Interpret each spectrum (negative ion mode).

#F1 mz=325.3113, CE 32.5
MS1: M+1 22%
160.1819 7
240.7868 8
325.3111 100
Tentative composition C21H41O2-. A better scan would help confirm this. Retention time: 191 s.

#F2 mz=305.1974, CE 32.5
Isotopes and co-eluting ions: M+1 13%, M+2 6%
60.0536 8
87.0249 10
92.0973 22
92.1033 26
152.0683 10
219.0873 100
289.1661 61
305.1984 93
Candidate ion formulas, none certain: C16H25N4O2- (48% of fragment height). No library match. Retention time: 193 s.

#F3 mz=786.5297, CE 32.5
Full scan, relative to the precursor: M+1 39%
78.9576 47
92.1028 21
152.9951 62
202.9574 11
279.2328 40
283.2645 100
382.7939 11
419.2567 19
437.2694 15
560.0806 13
Fragments: 419.2567 C28H35O3-, 279.2328 C18H31O2-, 152.9951 C3H6O5P-. Composition C42H77NO10P-; not identified further. Retention time: 193 s.

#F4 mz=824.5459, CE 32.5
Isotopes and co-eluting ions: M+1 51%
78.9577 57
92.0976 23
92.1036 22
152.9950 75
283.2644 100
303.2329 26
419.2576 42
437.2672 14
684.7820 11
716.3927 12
Fragments: 437.2672 C28H37O4-, 419.2576 C28H35O3-, 152.9950 C3H6O5P-. Composition C45H79NO10P-; not identified further. Retention time: 194 s.

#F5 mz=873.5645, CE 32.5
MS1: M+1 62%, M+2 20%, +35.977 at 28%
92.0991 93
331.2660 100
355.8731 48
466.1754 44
Tentative composition C50H82O10P-. Retention time: 194 s.

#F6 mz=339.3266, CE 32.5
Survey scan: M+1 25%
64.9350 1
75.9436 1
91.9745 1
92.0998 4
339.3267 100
Tentative composition C22H43O2-. Possibly formed in the source. Retention time: 195 s.

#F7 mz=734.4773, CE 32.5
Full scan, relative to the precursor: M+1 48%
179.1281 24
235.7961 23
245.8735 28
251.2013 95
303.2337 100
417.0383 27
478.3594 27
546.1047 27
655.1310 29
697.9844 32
Fragments: 251.2013 C16H27O2-, 179.1281 C8H19O4-. Tentative composition C41H69NO8P-. Retention time: 195 s.

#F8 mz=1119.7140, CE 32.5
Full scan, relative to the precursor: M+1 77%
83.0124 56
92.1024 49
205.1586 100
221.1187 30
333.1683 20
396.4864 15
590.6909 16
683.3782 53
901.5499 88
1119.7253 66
Tentative composition C69H99O12-. A better scan would help confirm this. Retention time: 195 s.

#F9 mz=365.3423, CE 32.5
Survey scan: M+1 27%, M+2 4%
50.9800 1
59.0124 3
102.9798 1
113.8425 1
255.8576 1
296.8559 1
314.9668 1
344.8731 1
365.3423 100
Tentative composition C24H45O2-. Retention time: 195 s.

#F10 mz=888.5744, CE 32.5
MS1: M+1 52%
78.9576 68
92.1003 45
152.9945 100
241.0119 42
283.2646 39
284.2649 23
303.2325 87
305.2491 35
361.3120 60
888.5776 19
Tentative composition C50H83NO10P-. A better scan would help confirm this. Retention time: 196 s.

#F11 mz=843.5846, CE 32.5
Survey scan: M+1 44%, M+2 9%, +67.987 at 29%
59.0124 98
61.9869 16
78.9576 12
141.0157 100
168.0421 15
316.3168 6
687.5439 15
Tentative composition C43H85N2NaO10P-. Another ion of the same compound would help confirm this. Retention time: 196 s.

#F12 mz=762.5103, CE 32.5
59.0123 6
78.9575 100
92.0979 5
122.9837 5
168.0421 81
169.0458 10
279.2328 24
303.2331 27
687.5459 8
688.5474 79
Peaks explained: 279.2328 C18H31O2-, 168.0421 C4H11NO4P-. Tentative composition C43H73NO8P-. Some main peaks are unassigned, so the spectrum may be mixed. The spectrum may be mixed. Retention time: 198 s.

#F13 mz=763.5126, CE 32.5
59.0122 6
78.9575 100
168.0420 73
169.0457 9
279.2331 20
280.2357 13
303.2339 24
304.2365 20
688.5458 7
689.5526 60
Tentative composition C43H73NO8P-. The selected precursor is its M+1 isotope peak. The spectrum may be mixed. Retention time: 198 s.

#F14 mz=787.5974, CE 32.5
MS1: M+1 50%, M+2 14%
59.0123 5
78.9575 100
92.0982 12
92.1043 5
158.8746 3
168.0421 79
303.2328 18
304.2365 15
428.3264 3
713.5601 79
Peaks explained: 303.2328 C20H31O2-, 168.0421 C4H11NO4P-. Composition C43H84N2O8P-; not identified further. Retention time: 198 s.

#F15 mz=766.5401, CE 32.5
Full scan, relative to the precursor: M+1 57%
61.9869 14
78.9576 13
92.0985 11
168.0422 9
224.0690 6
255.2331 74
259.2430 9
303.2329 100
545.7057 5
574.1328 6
Composition C43H77NO8P-; not identified further. Retention time: 200 s.

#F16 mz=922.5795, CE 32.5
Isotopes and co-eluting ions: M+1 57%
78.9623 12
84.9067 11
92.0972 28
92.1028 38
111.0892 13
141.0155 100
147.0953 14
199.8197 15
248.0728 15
Composition C48H86NNaO12P-; not identified further. Another ion of the same compound would help confirm this. Retention time: 200 s.

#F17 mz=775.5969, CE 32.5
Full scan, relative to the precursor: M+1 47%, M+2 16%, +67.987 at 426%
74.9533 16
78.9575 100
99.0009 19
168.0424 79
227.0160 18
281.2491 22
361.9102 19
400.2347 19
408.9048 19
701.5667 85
Composition C42H84N2O8P-; not identified further. Retention time: 200 s.

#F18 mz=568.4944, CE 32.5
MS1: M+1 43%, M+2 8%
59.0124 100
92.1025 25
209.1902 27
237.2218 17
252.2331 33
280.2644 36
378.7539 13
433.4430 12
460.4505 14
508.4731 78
Peaks explained: 508.4731 C32H62NO3-, 280.2644 C18H34NO-. Composition C34H66NO5-; not identified further. Retention time: 201 s.

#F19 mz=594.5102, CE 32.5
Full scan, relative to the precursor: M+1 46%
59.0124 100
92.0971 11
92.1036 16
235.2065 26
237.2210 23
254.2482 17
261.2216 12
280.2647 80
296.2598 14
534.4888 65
Fragments: 534.4888 C34H64NO3-, 235.2065 C16H27O-. Composition C36H68NO5-; not identified further. Retention time: 201 s.

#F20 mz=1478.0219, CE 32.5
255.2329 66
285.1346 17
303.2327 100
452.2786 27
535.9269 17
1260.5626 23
Likely the lipid PE 36:4 (C41H74NO8P, [2M-H]-). Another ion of the same compound would help confirm this. Retention time: 201 s.

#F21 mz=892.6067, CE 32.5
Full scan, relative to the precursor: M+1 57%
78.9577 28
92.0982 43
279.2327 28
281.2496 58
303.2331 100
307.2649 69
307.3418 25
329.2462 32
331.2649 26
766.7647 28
Tentatively the lipid PS 44:5 (C50H88NO10P, [M-H]-). Retention time: 202 s.

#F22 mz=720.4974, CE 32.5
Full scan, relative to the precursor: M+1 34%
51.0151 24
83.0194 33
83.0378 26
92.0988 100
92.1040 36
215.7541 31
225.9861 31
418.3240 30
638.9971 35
Composition C41H71NO7P-; not identified further. A better scan would help confirm this. Some main peaks are unassigned, so the spectrum may be mixed. Retention time: 202 s.

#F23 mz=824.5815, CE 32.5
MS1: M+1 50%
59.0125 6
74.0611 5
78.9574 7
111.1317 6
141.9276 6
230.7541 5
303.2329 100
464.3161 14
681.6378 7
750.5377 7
Formula: undetermined. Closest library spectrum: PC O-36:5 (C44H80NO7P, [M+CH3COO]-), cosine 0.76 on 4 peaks; too weak to name it. Retention time: 202 s.

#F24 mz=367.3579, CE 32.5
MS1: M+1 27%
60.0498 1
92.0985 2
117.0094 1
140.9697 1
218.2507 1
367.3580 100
Tentative composition C24H47O2-. Retention time: 203 s.

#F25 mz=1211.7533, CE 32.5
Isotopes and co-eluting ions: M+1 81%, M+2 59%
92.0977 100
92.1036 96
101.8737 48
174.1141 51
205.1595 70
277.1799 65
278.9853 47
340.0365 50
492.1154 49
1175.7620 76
Tentative composition C73H108ClO12-. Another ion of the same compound would help confirm this. Some main peaks are unassigned, so the spectrum may be mixed. Retention time: 205 s.

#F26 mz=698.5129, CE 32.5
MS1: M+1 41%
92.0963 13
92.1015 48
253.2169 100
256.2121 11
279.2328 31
Peaks explained: 279.2328 C18H31O2-, 253.2169 C16H29O2-. Likely formula C39H74NO7P ([M-H]-, ion C39H73NO7P-). Retention time: 205 s.

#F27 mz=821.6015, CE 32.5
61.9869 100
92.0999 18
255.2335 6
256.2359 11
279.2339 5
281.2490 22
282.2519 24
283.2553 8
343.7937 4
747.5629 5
Tentative composition C43H86N2O10P-. Another ion of the same compound would help confirm this. The spectrum may be mixed. Retention time: 205 s.

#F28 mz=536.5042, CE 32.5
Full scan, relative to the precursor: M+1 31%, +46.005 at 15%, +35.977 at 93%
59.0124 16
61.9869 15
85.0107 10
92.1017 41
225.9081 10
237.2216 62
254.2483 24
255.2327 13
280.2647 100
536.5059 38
Composition C34H66NO3-; not identified further. Retention time: 206 s.

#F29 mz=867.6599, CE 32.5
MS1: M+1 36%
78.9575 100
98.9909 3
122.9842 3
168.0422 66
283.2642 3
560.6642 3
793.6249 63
Composition C49H92N2O8P-; not identified further. Retention time: 207 s.

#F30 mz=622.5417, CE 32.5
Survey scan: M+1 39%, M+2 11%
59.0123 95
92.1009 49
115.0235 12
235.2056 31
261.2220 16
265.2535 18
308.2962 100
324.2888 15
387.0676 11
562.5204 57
Peaks explained: 265.2535 C18H33O-, 235.2056 C16H27O-. Composition C38H72NO5-; not identified further. Retention time: 208 s.

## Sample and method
Organism: Homo sapiens
Acquired on: Thermo Q Exactive Orbitrap
Sample metadata: method: lipidomics, negative mode; material: cultured CD34+-derived reticulocytes; extract: MeOH:MeCN:H2O (5:3:2)
Study: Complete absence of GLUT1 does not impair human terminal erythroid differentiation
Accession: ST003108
